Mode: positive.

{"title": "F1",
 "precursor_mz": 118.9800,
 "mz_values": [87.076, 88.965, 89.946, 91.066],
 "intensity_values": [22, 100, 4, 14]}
Likely inorganic or metal-containing ion. This scan alone may not settle the call. RT 786 s.

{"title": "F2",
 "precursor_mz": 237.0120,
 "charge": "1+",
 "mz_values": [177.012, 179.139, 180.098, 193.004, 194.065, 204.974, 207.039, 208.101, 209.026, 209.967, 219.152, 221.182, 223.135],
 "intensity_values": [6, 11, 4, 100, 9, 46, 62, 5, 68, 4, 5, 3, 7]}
Likely inorganic or metal-containing ion. This scan alone may not settle the call. RT 726 s.

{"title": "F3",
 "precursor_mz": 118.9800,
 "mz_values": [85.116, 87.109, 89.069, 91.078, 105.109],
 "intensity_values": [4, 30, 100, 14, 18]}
Likely inorganic or metal-containing ion. This scan alone may not settle the call. RT 729 s.

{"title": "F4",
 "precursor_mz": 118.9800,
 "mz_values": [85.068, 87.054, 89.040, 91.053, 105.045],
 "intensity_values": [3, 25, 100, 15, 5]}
Likely inorganic or metal-containing ion. This scan alone may not settle the call. RT 726 s.

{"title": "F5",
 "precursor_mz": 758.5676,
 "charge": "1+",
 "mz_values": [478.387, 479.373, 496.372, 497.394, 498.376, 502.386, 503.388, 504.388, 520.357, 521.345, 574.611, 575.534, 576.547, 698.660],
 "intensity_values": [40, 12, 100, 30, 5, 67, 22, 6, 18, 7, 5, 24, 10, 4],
 "ion": ["", "C29H51O5+", "C25H55NO6P+", "C26H58O6P+", "", "", "", "", "", "", "", "", "", ""]}
Tentative composition C42H81NO8P+. This scan alone may not settle the call. RT 789 s.

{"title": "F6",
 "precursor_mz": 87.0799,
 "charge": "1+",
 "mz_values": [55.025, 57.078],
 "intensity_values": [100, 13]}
Tentative composition C5H11O+. This scan alone may not settle the call. Much of the strong signal is not assigned to this ion. RT 738 s.

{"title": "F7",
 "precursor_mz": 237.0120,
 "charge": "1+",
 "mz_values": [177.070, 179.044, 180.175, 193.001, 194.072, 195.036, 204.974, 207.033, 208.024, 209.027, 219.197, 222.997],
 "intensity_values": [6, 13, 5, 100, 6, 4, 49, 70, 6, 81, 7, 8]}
Likely inorganic or metal-containing ion. This scan alone may not settle the call. RT 723 s.

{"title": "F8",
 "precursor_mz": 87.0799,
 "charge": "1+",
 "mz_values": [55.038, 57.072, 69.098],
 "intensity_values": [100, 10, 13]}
Ion formula C5H11O+; adduct and structure open. This scan alone may not settle the call. Much of the strong signal is not assigned to this ion. RT 726 s.

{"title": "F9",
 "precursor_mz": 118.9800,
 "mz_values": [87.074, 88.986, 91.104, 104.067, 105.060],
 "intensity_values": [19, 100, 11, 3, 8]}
Likely inorganic or metal-containing ion. This scan alone may not settle the call. RT 764 s.

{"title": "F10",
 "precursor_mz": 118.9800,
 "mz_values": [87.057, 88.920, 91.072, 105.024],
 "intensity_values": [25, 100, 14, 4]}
Likely inorganic or metal-containing ion. This scan alone may not settle the call. RT 775 s.

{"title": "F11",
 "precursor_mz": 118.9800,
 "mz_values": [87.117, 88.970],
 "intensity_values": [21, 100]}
Likely inorganic or metal-containing ion. This scan alone may not settle the call. RT 785 s.

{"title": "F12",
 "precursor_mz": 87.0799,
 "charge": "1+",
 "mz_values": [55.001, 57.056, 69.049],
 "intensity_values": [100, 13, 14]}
Ion formula C5H11O+; adduct and structure open. This scan alone may not settle the call. Much of the strong signal is not assigned to this ion. RT 730 s.

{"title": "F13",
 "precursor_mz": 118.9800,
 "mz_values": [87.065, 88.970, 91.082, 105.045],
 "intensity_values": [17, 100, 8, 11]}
Likely inorganic or metal-containing ion. This scan alone may not settle the call. RT 777 s.

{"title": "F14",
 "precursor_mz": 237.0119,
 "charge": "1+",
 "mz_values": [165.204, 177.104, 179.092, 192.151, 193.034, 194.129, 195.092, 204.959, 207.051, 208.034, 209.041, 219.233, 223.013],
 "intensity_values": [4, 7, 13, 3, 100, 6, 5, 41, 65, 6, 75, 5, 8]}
Likely inorganic or metal-containing ion. This scan alone may not settle the call. RT 725 s.

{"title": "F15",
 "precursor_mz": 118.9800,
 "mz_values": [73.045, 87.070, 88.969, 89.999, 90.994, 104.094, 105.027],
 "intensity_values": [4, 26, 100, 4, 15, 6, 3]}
Likely inorganic or metal-containing ion. This scan alone may not settle the call. RT 773 s.

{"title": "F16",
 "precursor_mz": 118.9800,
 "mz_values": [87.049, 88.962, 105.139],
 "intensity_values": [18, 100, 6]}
Likely inorganic or metal-containing ion. This scan alone may not settle the call. RT 778 s.

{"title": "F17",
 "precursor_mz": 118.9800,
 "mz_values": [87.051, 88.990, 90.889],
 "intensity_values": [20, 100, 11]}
Likely inorganic or metal-containing ion. This scan alone may not settle the call. RT 791 s.

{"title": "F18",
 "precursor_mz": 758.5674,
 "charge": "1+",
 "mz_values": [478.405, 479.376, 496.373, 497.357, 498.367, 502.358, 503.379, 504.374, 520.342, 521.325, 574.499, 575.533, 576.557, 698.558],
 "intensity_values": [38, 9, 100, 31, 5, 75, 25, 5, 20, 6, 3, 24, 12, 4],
 "ion": ["C26H57NO4P+", "C29H51O5+", "C25H55NO6P+", "C25H54O7P+", "", "", "", "", "C26H51NO7P+", "C26H50O8P+", "", "", "", ""]}
Tentatively the lipid PC 34:2 (C42H80NO8P, [M+H]+). This scan alone may not settle the call. RT 793 s.

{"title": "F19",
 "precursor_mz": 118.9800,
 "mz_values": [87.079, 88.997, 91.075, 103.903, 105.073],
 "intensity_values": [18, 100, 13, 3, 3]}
Likely inorganic or metal-containing ion. This scan alone may not settle the call. RT 724 s.

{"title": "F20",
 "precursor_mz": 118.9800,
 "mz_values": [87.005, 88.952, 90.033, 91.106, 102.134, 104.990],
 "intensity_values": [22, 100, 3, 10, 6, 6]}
Likely inorganic or metal-containing ion. This scan alone may not settle the call. RT 725 s.

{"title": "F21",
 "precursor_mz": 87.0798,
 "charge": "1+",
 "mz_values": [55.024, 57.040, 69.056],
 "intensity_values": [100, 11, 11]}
Tentative composition C5H11O+. This scan alone may not settle the call. Much of the strong signal is not assigned to this ion. RT 793 s.

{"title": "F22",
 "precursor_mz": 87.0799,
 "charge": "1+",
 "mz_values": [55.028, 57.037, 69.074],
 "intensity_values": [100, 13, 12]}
Ion formula C5H11O+; adduct and structure open. This scan alone may not settle the call. Much of the strong signal is not assigned to this ion. RT 734 s.

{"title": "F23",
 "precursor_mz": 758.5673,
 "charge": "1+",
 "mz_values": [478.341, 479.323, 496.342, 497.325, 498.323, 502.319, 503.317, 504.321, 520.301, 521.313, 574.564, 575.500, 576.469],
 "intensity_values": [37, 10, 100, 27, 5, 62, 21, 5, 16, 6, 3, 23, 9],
 "ion": ["", "", "C24H51NO7P+", "C24H50O8P+", "C23H49NO8P+", "", "C26H48O7P+", "", "C25H47NO8P+", "", "", "", ""]}
Tentatively the lipid PC 34:2 (C42H80NO8P, [M+H]+). RT 792 s.

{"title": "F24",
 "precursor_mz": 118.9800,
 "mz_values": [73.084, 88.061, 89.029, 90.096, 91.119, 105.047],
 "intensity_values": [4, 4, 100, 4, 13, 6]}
Likely inorganic or metal-containing ion. This scan alone may not settle the call. RT 748 s.

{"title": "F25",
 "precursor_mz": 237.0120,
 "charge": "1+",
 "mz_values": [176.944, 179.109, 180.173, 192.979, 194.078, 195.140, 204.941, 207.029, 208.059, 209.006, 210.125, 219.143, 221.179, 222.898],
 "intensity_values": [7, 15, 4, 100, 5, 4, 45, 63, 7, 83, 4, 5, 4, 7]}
Likely inorganic or metal-containing ion. RT 727 s.

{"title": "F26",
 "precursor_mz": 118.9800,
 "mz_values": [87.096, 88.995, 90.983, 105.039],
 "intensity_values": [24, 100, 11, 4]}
Likely inorganic or metal-containing ion. This scan alone may not settle the call. RT 787 s.

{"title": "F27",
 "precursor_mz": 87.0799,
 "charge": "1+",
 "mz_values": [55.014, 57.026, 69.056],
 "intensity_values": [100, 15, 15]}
Ion formula C5H11O+; adduct and structure open. This scan alone may not settle the call. Much of the strong signal is not assigned to this ion. RT 733 s.

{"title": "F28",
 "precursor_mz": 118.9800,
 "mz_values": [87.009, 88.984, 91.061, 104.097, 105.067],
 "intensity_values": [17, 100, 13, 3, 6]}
Likely inorganic or metal-containing ion. This scan alone may not settle the call. RT 767 s.

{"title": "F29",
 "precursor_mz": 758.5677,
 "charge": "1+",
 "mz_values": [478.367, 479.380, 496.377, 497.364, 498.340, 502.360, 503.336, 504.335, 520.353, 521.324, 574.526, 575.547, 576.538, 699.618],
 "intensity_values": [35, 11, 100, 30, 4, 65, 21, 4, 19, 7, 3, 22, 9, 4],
 "ion": ["C25H53NO5P+", "", "C25H55NO6P+", "", "", "", "", "", "", "C26H50O8P+", "", "", "C37H70NO3+", ""]}
Tentatively the lipid PC 34:2 (C42H80NO8P, [M+H]+). This scan alone may not settle the call. RT 790 s.

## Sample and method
Source: Homo sapiens
MS platform: LTQ Orbitrap Velos (Thermo Scientific)
Material: maternal plasma
Project: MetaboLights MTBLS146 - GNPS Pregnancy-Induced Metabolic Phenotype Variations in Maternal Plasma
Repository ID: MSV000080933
